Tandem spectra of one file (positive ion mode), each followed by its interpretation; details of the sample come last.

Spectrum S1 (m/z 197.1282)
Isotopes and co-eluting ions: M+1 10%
strong, >30% at m/z 134.096 [C9H12N+ (CH5NO2 lost)] 197.129 [precursor].
medium, 5-30% at m/z 84.081 [C5H10N+] 113.964 130.086 [C6H12NO2+ (C4H5N lost)] 131.974 144.966.
weak, <5% at m/z 68.050 72.081 115.964 126.955 133.974 135.100 135.117 151.123 151.961 152.107 154.990 161.096 179.069 179.105.
Interpretation: Tentatively alpha-Amino-1H-pyrrole-1-hexanoic acid, NC(CCCCn1cccc1)C(=O)O (C10H16N2O2, [M+H]+). Likely class: Carboxylic acids and derivatives. (p = 0.67). Observed at 6.9 min. CE 30.
Possible structures for C10H16N2O2 [M+H]+ (probability): alpha-Amino-1H-pyrrole-1-hexanoic acid, NC(CCCCn1cccc1)C(=O)O: 0.67; other: 0.33

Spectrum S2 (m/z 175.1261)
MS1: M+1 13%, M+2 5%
strong, >30% at m/z 75.027 [C3H7S+] 175.126 [precursor].
medium, 5-30% at m/z 125.002.
weak, <5% at m/z 92.053 130.065 148.096 151.938 158.003.
Interpretation: Ion C8H19N2S+, likely [M+H]+ of C8H18N2S; structure open. (p = 0.71). Observed at 6.9 min. CE 30.
Possible structures for C8H18N2S [M+H]+ (probability): N-(2-methylsulfanylethyl)piperidin-4-amine, CSCCNC1CCNCC1: 0.39; other: 0.61

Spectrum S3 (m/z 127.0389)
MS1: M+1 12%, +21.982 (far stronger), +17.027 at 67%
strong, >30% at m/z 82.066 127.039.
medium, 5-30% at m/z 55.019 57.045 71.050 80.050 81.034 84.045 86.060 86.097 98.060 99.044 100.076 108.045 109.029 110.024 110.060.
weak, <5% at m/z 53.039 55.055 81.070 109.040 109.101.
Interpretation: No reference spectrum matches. No confident formula. Mass differences fit H2O to 109.029, CO to 99.044, CH2O2 to 81.034, C2H2O3 to 53.039. Low-mass fragments fit 109.029 C6H5O2+, 99.044 C5H7O2+, 81.034 C5H5O+, 71.050 C4H7O+. Observed at 6.9 min. CE 30.

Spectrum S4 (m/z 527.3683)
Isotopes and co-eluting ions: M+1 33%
strong, >30% at m/z 102.092 [C5H12NO+] 144.102 [C7H14NO2+].
medium, 5-30% at m/z 70.066 [C4H8N+] 84.081 [C5H10N+] 86.097 [C5H12N+] 123.117 [C9H15+] 128.107 [C7H14NO+] 129.102 [C6H13N2O+] 184.169 [C11H22NO+] 302.196 [C15H28NO5+] 527.370 [precursor].
weak, <5% at m/z 72.081 87.044 170.118 226.180.
Interpretation: Ion C28H51N2O7+, likely [M+H]+ of C28H50N2O7; structure open. (p = 0.90). Observed at 6.9 min. CE 30.
Possible structures for C28H50N2O7 [M+H]+ (probability): CC(=O)OCCN1C(C)(C)CC(OC(=O)CCC(=O)OC2CC(C)(C)N(CCO)C(C)(C)C2)CC1(C)C (in silico): 0.13; other: 0.87

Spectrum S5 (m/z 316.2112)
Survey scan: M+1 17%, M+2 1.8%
strong, >30% at m/z 216.123 [C10H18NO4+] 316.211 [precursor].
medium, 5-30% at m/z 159.065 [C7H11O4+] 176.092 [C7H14NO4+] 217.126.
weak, <5% at m/z 85.065 [C5H9O+] 102.092 123.117 144.065 260.149.
Interpretation: Tentatively COC(=O)CCC(=O)OCCN1C(C)(C)CC(O)CC1(C)C (C16H29NO5, [M+H]+). (p = 0.65). Observed at 6.9 min. CE 30.
Possible structures for C16H29NO5 [M+H]+ (probability): COC(=O)CCC(=O)OCCN1C(C)(C)CC(O)CC1(C)C: 0.65; C=C(CC(=O)OC)OOCCN1C(C)(C)CC(O)CC1(C)C: 0.06; COC(=O)CCC(=O)OCCN1C(C)(C)CCC(O)C1(C)C: 0.03; other: 0.26

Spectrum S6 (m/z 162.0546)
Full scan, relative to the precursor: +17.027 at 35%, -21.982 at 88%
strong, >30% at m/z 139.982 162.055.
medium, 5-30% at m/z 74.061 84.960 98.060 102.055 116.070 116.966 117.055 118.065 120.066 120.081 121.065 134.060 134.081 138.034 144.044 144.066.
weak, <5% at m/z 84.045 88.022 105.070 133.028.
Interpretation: Ion C9H8NO2+, likely [M+H]+ of C9H7NO2; structure open. Observed at 6.9 min. CE 30.

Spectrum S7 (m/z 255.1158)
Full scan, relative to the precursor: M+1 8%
strong, >30% at m/z 196.043 [C9H10NO2S+ (C3H9N lost)].
medium, 5-30% at m/z 123.056 [C6H7N2O+] 178.032 [C9H8NOS+ (C3H11NO lost)] 197.045.
weak, <5% at m/z 182.097 195.065 255.113.
Interpretation: Ion C12H19N2O2S+, likely [M]+ of C12H19N2O2S; structure open. (p = 0.78). Observed at 6.9 min. CE 30.
Possible structures for C12H19N2O2S [M]+ (probability): C[N+](C)(C)CC(O)CC(=O)Sc1ccccn1 (in silico): 0.15; other: 0.85

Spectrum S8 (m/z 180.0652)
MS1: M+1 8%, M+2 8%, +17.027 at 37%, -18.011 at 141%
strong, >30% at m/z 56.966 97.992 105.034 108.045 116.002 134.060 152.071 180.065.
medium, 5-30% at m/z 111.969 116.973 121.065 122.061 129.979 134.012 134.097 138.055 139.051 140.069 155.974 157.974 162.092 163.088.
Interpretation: Ion C9H10NO3+, likely [M+H]+ of C9H9NO3; structure open. Observed at 7.0 min. CE 30.

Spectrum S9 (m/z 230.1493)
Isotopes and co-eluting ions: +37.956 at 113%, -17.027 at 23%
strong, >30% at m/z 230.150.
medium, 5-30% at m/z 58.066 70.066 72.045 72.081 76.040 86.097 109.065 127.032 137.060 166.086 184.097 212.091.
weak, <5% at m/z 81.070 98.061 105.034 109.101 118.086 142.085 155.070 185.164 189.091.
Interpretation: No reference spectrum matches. Ranked ion formulas (unconfirmed): C10H20N3O3+ (score 0.36, explains 64%). Low-mass fragments fit 155.070 C8H11O3+, 118.086 C5H12NO2+, 109.065 C7H9O+, 98.061 C5H8NO+, 86.097 C5H12N+, 81.070 C6H9+, 72.081 C4H10N+, 72.045 C3H6NO+, 70.066 C4H8N+. Observed at 7.0 min. CE 30.

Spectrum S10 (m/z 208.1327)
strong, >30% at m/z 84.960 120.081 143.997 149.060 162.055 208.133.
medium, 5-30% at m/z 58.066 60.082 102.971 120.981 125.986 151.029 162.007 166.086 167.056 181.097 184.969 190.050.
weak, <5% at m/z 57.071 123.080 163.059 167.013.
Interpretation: Ion formula probably C12H18NO2+. Some main peaks are unassigned, so the spectrum may be mixed. The spectrum may be mixed. Observed at 7.0 min. CE 30.

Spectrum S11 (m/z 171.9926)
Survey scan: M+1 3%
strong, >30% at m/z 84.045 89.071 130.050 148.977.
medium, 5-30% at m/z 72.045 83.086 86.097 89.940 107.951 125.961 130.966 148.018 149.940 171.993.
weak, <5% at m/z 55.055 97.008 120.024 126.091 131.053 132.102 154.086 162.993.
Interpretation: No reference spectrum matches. No confident formula. Observed at 7.0 min. CE 30.

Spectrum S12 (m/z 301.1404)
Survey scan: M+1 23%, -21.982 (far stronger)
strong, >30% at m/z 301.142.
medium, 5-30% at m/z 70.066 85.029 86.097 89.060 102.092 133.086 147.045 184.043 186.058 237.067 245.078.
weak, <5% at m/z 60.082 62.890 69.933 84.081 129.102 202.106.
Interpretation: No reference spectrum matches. No confident formula. Mass differences fit C4H8 to 245.078. Low-mass fragments fit 133.086 C6H13O3+, 129.102 C6H13N2O+, 102.092 C5H12NO+, 89.060 C4H9O2+, 86.097 C5H12N+, 85.029 C4H5O2+, 84.081 C5H10N+, 70.066 C4H8N+. Observed at 7.0 min. CE 30.

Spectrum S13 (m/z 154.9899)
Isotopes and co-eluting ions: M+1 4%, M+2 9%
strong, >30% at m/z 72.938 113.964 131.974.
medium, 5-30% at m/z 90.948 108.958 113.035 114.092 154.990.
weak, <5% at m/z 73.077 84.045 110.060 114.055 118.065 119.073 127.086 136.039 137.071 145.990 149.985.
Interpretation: Likely inorganic or metal-containing ion. (p = 0.80). Observed at 7.0 min. CE 30.

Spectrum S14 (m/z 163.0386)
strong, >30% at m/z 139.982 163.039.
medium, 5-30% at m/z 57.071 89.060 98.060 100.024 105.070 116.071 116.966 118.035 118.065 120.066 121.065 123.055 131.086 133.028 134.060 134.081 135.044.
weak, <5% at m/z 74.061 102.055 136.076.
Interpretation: Ion formula probably C9H7O3+. This ion alone may not settle the call. The spectrum may be mixed. Observed at 7.0 min. CE 30.

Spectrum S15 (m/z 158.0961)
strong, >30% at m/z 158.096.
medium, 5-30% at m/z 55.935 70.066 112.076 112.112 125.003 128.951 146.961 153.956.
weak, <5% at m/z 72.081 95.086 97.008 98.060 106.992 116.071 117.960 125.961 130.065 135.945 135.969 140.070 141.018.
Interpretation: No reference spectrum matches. No confident formula. Low-mass fragments fit 130.065 C9H8N+, 95.086 C7H11+, 70.066 C4H8N+. The spectrum may be mixed. Observed at 7.0 min. CE 30.

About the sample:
Source: Mus musculus
Mass spectrometer: Thermo Q Exactive Orbitrap
Method: positive mode
Time: day 21 after surgery
Treatment: unilateral ischemia-reperfusion (UIR)
Strain: C57BL/6
Material: kidney
This injection: chromatography: Reversed phase; ACQUITY UPLC® HSS T3 column
Project: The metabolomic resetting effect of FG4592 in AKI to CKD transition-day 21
